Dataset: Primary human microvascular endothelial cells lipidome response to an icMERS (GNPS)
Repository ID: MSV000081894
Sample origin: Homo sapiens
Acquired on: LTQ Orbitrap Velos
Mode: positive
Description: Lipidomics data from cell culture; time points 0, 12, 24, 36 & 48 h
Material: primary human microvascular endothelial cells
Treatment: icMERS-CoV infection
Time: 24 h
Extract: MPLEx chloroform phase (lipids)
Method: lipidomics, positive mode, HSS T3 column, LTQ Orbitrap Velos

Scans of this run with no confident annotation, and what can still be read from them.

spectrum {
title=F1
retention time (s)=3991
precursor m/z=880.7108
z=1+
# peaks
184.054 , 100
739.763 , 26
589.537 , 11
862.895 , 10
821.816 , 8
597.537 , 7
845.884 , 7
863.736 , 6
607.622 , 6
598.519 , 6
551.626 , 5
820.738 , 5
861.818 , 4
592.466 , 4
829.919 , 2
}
Tentative composition C52H99NO7P+. A better scan would help confirm this.

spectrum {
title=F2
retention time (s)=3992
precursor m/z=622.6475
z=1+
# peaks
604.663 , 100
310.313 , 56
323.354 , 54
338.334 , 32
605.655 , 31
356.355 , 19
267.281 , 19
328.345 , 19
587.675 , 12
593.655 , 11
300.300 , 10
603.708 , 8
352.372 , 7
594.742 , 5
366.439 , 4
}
Ion formula C41H84NO2+; adduct and structure open. A better scan would help confirm this.

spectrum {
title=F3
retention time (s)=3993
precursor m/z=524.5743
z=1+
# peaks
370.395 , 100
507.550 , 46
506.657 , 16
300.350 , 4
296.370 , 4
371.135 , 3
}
Ion formula C35H74NO+; adduct and structure open. A better scan would help confirm this.

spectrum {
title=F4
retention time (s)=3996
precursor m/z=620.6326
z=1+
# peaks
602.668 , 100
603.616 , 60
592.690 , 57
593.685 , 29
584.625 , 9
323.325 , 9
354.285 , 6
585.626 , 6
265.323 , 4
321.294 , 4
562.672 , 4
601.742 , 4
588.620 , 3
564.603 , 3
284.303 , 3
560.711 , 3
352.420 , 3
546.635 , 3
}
Likely inorganic or metal-containing ion. Estimated probability 0.65.

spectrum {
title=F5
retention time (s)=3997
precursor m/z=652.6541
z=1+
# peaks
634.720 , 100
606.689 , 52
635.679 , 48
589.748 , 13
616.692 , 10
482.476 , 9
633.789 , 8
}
Likely inorganic or metal-containing ion. Estimated probability 0.80.

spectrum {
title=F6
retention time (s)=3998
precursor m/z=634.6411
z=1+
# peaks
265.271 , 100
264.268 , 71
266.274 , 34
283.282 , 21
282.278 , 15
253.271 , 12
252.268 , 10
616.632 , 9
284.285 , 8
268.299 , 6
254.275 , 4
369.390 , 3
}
Likely inorganic or metal-containing ion. A better scan would help confirm this. Estimated probability 0.69.

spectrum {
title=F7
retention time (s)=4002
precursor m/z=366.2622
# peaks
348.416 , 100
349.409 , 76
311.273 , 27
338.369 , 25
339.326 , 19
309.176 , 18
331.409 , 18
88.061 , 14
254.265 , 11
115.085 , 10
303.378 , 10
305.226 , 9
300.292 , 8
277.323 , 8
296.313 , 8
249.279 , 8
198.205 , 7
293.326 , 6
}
Tentative composition C21H36NO4+.

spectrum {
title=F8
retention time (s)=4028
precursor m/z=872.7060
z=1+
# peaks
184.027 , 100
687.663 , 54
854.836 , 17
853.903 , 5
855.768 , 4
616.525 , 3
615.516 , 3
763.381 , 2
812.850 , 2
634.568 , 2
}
Tentative composition C50H99NO8P+. A better scan would help confirm this.

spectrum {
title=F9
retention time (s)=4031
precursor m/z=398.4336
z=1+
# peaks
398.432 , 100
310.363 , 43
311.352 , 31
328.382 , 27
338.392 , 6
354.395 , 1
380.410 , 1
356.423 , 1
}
Ion formula C26H56NO+; adduct and structure open. A better scan would help confirm this.

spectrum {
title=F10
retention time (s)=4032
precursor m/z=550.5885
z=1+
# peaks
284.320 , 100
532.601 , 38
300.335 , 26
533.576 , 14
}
Tentative composition C37H76NO+. A better scan would help confirm this.

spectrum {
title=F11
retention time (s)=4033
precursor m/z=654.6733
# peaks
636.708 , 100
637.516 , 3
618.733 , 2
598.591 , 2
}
Tentative composition C42H88NO3+. A better scan would help confirm this. Much of the strong signal is not assigned to this ion.

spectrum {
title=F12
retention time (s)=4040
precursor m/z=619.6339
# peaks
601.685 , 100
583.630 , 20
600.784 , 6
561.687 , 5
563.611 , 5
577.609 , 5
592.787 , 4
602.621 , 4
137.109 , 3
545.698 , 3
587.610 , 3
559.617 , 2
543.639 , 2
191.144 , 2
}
Likely inorganic or metal-containing ion. Estimated probability 0.65.

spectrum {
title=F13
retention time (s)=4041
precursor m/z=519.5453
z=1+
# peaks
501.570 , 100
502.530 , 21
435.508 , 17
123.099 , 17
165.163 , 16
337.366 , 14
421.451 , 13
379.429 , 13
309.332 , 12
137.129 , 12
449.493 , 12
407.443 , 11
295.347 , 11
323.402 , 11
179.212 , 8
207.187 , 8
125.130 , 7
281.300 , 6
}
Tentative composition C36H71O+. A better scan would help confirm this. Much of the strong signal is not assigned to this ion.

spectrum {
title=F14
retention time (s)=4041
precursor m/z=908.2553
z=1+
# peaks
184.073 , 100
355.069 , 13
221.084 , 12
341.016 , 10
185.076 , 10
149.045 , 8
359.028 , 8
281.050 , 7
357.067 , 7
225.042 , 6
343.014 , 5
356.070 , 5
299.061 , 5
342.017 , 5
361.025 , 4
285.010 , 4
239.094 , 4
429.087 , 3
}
Likely siloxane background ion. Estimated probability 0.95.

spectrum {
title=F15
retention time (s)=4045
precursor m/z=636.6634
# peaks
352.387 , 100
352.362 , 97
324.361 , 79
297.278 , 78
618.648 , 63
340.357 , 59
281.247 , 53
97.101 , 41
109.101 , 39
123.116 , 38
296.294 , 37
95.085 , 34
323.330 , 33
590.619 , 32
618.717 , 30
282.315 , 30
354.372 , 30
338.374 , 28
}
Ion C42H86NO2+, likely [M+H]+ of C42H85NO2; structure open. A better scan would help confirm this. Estimated probability 0.74.
Assigned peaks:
95.085: C7H11+
97.101: C7H13+
109.101: C8H13+
123.116: C9H15+
281.247: C18H33O2+
282.315: C19H40N+
296.294: C19H38NO+
297.278: C19H37O2+
323.330: C22H43O+
324.361: C22H46N+
340.357: C22H46NO+
354.372: C23H48NO+

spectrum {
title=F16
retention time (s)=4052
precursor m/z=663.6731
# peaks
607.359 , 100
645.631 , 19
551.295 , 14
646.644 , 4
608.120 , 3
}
Tentative composition C43H87N2O2+. This ion alone may not settle the call. Much of the strong signal is not assigned to this ion.

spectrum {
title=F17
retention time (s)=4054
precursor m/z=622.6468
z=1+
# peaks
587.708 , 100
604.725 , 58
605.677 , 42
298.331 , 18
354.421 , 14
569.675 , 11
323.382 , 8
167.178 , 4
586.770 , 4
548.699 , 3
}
Ion formula C41H84NO2+; adduct and structure open. A better scan would help confirm this. Much of the strong signal is not assigned to this ion.

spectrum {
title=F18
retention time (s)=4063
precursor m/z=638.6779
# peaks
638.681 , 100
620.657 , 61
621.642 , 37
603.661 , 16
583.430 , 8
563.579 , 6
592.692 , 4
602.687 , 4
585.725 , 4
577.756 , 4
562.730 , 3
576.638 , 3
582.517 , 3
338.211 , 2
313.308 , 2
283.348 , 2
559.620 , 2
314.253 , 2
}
Ion formula C42H88NO2+; adduct and structure open. A better scan would help confirm this.

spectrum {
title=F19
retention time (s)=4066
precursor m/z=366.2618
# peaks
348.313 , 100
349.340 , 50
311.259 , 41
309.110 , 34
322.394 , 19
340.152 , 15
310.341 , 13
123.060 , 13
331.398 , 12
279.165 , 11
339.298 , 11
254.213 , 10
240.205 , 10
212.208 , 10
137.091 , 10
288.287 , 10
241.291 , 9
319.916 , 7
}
Tentative composition C21H36NO4+. A better scan would help confirm this.

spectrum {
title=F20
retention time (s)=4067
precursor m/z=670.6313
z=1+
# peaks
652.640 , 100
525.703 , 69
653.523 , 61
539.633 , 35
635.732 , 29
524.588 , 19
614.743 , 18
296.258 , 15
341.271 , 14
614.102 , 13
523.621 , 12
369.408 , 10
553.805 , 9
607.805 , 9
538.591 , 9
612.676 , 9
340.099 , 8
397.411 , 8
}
Tentative composition C41H84NO5+.

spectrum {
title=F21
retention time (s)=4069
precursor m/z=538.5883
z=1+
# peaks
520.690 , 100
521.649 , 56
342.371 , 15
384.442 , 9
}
Likely inorganic or metal-containing ion. Estimated probability 0.65.

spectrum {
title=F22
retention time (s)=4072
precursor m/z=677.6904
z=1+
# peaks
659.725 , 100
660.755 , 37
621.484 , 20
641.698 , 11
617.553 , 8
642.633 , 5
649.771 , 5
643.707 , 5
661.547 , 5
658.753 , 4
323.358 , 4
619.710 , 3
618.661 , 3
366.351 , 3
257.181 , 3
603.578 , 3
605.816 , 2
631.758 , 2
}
Likely inorganic or metal-containing ion. Estimated probability 0.65.

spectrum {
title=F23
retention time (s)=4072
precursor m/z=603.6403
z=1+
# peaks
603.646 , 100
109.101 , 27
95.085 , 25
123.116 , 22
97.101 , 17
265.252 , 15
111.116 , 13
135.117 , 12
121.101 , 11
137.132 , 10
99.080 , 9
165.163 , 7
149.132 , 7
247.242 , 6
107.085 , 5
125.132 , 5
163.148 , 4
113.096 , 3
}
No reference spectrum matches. Candidate ion formulas, none certain: C42H83O+ 0.86. The first would be C42H82O as [M+H]+. Assuming C42H83O+: fragments: 265.252 C18H33O+, 247.242 C18H31+, 165.163 C12H21+, 163.148 C12H19+, 149.132 C11H17+, 137.132 C10H17+, 135.117 C10H15+, 125.132 C9H17+, 123.116 C9H15+, 121.101 C9H13+, 113.096 C7H13O+, 111.116 C8H15+, 109.101 C8H13+, 107.085 C8H11+, 99.080 C6H11O+, 97.101 C7H13+, 95.085 C7H11+.

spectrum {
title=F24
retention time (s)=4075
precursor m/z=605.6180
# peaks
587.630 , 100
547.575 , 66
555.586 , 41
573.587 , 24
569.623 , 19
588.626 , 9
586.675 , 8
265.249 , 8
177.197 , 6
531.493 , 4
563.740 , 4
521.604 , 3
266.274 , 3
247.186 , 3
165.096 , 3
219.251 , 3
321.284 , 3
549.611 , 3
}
Tentative composition C41H81O2+. A better scan would help confirm this.

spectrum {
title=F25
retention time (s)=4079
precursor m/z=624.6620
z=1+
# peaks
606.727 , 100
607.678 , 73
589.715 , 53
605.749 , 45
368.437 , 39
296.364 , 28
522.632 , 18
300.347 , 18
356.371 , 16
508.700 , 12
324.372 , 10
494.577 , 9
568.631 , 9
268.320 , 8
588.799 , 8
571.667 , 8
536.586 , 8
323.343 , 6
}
Likely inorganic or metal-containing ion. Estimated probability 0.65.
